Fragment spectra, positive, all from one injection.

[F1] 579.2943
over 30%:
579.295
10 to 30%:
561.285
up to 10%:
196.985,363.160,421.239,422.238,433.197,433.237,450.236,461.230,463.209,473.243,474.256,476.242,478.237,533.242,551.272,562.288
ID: Mass differences fit H2O to 561.285, C6H10O4 to 433.237. Candidate ion formulas, none certain: C35H39N4O4+, score 0.12. Retention 10.7 min.

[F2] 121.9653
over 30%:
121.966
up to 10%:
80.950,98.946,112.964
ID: Likely inorganic or metal-containing ion. A better scan would help confirm this. Confidence 0.73. Retention 11.5 min.

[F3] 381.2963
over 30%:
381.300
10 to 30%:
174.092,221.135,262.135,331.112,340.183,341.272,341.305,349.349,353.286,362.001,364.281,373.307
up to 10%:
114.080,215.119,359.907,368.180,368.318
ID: Best ion formula, uncertain: C21H42NaO4+. A better scan would help confirm this. Retention 10.5 min.

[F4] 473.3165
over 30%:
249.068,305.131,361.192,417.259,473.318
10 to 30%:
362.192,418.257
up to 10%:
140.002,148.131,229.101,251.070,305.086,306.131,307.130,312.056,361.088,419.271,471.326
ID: C29H46O3P+; most likely C29H45O3P as [M+H]+. No structure assigned. Retention 11.6 min.

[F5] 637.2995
over 30%:
637.303 [C37H41N4O6+ precursor]
10 to 30%:
475.212,508.412,560.275,619.289 [C37H39N4O5+ loss of H2O]
up to 10%:
160.994,356.168,407.219,421.231 [C22H33N2O6+],477.230,487.250,561.305,609.521,618.230,620.288,621.295,635.170,635.435
ID: Best ion formula, uncertain: C37H41N4O6+. A better scan would help confirm this. Confidence 0.79. Retention 11.0 min.

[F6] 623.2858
over 30%:
623.285 [C36H39N4O6+ precursor]
10 to 30%:
461.190,463.214,475.210,475.245,485.231,531.247 [C31H35N2O6+ loss of C5H4N2],549.242,551.261 [C33H35N4O4+ loss of C3H4O2],559.233 [C34H31N4O4+ loss of C2H8O2],605.274 [C36H37N4O5+ loss of H2O]
up to 10%:
431.191 [C21H27N4O6+],435.221 [C21H31N4O6+],462.204,476.217,489.231,504.246 [C29H34N3O5+],533.212 [C32H29N4O4+ loss of C4H10O2]
ID: Best ion formula, uncertain: C36H39N4O6+. Likely class: Tetrapyrroles and derivatives. Confidence 0.62. Retention 10.1 min.
Chance of each structure for C36H38N4O6 [M+H]+: COC(=O)CCC1=C(C)c2cc3[nH]c(cc4[nH]c(cc5nc(cc1n2)C(CCC(=O)OC)=C5C)c(C1CO1)c4C)c(C1CO1)c3C, p=0.09; COC(=O)CCC1=C(C)C2=NC1=CC1=NC(=CC3=NC(=Cc4[nH]c(c(=C(C)O)c4C)=C2)C(C(C)=O)=C3C)C(C)=C1CCC(=O)OC, p=0.08; COC(=O)CCC1=C(C)c2cc3[nH]c(cc4nc(cc5[nH]c(cc1n2)c(CCC(=O)OC)c5C)C(C1CO1)=C4C)c(C1CO1)c3C, p=0.07; COC(=O)CCc1c(C)c2cc3nc(cc4nc(cc5[nH]c(cc1[nH]2)c(CCC(=O)OC)c5C)C(CC=O)=C4C)C(CC=O)=C3C, p=0.05; something else, p=0.71

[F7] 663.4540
over 30%:
383.133,439.202 [C26H32O4P+],495.261 [C30H40O4P+],607.394 [C38H56O4P+ loss of C4H8],663.449 [C42H64O4P+ precursor]
10 to 30%:
193.070,251.043,327.051,384.145,440.209,460.848,493.060,496.308,551.327 [C34H48O4P+],608.303,608.392
up to 10%:
293.921,492.211
ID: C42H64O4P+; most likely C42H63O4P as [M+H]+. No structure assigned. Likely class: Organic phosphoric acids and derivatives. Confidence 0.78. Retention 11.3 min.
Chance of each structure for C42H63O4P [M+H]+: Tris(2,4-di-tert-butylphenyl)phosphate, CC(C)(C)c1ccc(OP(=O)(Oc2ccc(C(C)(C)C)cc2C(C)(C)C)Oc2ccc(C(C)(C)C)cc2C(C)(C)C)c(C(C)(C)C)c1, p=0.20; tris(2,6-ditert-butylphenyl) phosphate, CC(C)(C)c1cccc(C(C)(C)C)c1OP(=O)(Oc1c(C(C)(C)C)cccc1C(C)(C)C)Oc1c(C(C)(C)C)cccc1C(C)(C)C, p=0.08; tris(2,5-ditert-butylphenyl) phosphate, CC(C)(C)c1ccc(C(C)(C)C)c(OP(=O)(Oc2cc(C(C)(C)C)ccc2C(C)(C)C)Oc2cc(C(C)(C)C)ccc2C(C)(C)C)c1, p=0.03; something else, p=0.69

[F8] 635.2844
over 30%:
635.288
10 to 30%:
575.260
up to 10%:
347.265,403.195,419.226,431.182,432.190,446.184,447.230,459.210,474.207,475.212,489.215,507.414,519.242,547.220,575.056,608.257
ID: Mass differences fit C2H4O2 to 575.260. Retention 10.5 min.

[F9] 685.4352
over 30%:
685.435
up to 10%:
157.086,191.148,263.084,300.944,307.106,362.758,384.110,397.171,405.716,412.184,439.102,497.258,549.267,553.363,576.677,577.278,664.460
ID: Ion formula C42H63NaO4P+; adduct and structure open. This ion alone may not settle the call. Retention 11.6 min.

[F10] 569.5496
over 30%:
267.268 [C18H35O+],285.277 [C18H37O2+]
10 to 30%:
85.098,95.085 [C7H11+],109.101 [C8H13+],268.272,286.280,303.293
up to 10%:
81.062,83.082,111.115 [C8H15+],142.161,165.163 [C12H21+],182.192,239.093,285.233,287.081,567.278
ID: Ion formula C36H73O4+; adduct and structure open. A better scan would help confirm this. Confidence 0.95. Retention 11.1 min.

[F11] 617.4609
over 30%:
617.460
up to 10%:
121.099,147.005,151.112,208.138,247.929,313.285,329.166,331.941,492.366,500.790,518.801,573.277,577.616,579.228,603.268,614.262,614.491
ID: Best ion formula, uncertain: C32H66NaO9+. This ion alone may not settle the call. Retention 10.6 min.

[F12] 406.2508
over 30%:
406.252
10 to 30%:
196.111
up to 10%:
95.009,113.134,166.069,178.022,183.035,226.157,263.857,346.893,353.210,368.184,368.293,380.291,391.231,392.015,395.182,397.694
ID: Tentatively diAMS, CC(C)(c1ccccc1)c1ccc(Nc2ccc(C(C)(C)c3ccccc3)cc2)cc1 or a related isomer (C30H31N, [M+H]+). Retention 10.7 min.

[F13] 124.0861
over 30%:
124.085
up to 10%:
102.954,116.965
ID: Ion formula C6H10N3+; adduct and structure open. A better scan would help confirm this. Retention 11.5 min.

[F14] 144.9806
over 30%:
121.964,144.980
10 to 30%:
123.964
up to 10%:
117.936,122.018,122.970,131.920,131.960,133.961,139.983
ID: Likely inorganic or metal-containing ion. Confidence 0.80. Retention 10.9 min.

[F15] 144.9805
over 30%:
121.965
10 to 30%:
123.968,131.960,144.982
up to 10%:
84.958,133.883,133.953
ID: Best ion formula, uncertain: C2H7ClO3P+. A better scan would help confirm this. Much of the strong signal is not assigned to this ion. Retention 10.4 min.

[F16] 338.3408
over 30%:
338.341 [C22H44NO+ precursor]
10 to 30%:
321.314 [C22H41O+ loss of NH3]
up to 10%:
83.085 [C6H11+],97.100 [C7H13+],100.073,111.112,121.099,125.131 [C9H17+],128.107 [C7H14NO+],135.120,142.125,149.133 [C11H17+],212.200 [C13H26NO+],240.229,254.243,303.305 [C22H39+ loss of H2O + NH3],304.304,322.320
ID: Probably FA 22:1 amide, C22H43NO, as [M+H]+. Confidence 0.75. Retention 11.4 min.

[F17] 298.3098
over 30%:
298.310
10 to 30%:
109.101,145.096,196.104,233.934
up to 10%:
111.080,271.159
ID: Best ion formula, uncertain: C19H40NO+. A better scan would help confirm this. Retention 10.6 min.

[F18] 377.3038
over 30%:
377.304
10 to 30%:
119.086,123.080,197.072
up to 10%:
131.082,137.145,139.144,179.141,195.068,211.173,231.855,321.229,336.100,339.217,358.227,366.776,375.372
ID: Best ion formula, uncertain: C24H41O3+. A better scan would help confirm this. Retention 10.3 min.

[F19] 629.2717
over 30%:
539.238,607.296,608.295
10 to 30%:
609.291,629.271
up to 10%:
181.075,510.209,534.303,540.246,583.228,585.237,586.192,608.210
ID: Best ion formula, uncertain: C36H38N4NaO5+. A better scan would help confirm this. Much of the strong signal is not assigned to this ion. Retention 10.3 min.

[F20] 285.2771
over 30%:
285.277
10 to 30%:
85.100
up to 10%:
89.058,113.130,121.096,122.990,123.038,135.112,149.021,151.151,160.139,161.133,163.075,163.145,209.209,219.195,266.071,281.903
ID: Ion formula C18H37O2+; adduct and structure open. A better scan would help confirm this. Retention 11.1 min.

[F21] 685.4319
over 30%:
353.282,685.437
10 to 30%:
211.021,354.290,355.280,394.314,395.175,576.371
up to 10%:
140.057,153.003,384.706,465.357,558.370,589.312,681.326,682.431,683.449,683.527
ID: Tentatively Tris(2,4-di-tert-butylphenyl)phosphate, CC(C)(C)c1ccc(OP(=O)(Oc2ccc(C(C)(C)C)cc2C(C)(C)C)Oc2ccc(C(C)(C)C)cc2C(C)(C)C)c(C(C)(C)C)c1 or a related isomer (C42H63O4P, [M+Na]+). This ion alone may not settle the call. Confidence 0.62. Retention 11.1 min.

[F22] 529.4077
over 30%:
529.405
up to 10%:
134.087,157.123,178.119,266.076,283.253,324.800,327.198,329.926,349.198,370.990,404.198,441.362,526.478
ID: Best ion formula, uncertain: C28H58NaO7+. This ion alone may not settle the call. Retention 10.7 min.

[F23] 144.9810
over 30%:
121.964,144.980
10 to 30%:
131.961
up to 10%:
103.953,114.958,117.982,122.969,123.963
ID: Likely inorganic or metal-containing ion. Confidence 0.80. Retention 11.5 min.

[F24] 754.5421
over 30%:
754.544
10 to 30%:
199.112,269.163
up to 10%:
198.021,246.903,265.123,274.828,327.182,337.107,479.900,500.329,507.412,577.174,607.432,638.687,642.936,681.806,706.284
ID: Best ion formula, uncertain: C40H77NNaO10+. This ion alone may not settle the call. Retention 11.2 min.

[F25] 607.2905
over 30%:
533.254 [C33H33N4O3+ loss of C3H6O2],607.292 [C36H39N4O5+ precursor]
10 to 30%:
461.230,534.253
up to 10%:
419.225,432.191 [C25H26N3O4+],433.245,446.211 [C31H28NO2+],447.205 [C30H27N2O2+],448.236 [C30H30N3O+],449.218,477.229,490.235,519.242,535.263,536.268,537.273 [C34H37N2O4+ loss of C2H2N2O],580.292
ID: Best ion formula, uncertain: C36H39N4O5+. A better scan would help confirm this. Confidence 0.72. Retention 10.5 min.
Chance of each structure for C36H38N4O5 [M+H]+: C=CC1=C(C)C2=NC1=CC1=NC(=CC3=NC(=Cc4[nH]c(c(=C(C)O)c4C)=C2)C(C)=C3CCC(=O)OC)C(CCC(=O)OC)=C1C, p=0.13; C=CC1=C(C)C2=NC1=Cc1[nH]c(c(=C(C)O)c1C)=CC1=NC(=CC3=NC(=C2)C(C)=C3CCC(=O)OC)C(CCC(=O)OC)=C1C, p=0.12; C=Cc1c(C)c2cc3[nH]c(c(C)c3C=C)c(=O)c3nc(cc4[nH]c(cc1[nH]2)c(C)c4CCC(=O)OC)C(CCC(=O)OC)=C3C, p=0.07; C=Cc1c(C)c2cc3nc(cc4[nH]c(cc5nc(cc1[nH]2)C1(C)OC51C=C)c(C)c4CCC(=O)OC)C(CCC(=O)OC)=C3C, p=0.06; C=CC1=C(C)C2=NC1=CC1=C(O)C(C)(C=C)C(=CC3=NC(=CC4=NC(=C2)C(C)=C4CCC(=O)OC)C(CCC(=O)OC)=C3C)N1, p=0.04; something else, p=0.58

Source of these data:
Organism: Citrus sinensis
Instrument: maXis 4G
Extract: ethanol
Strain: Valencia orange
Material: leaf
Project: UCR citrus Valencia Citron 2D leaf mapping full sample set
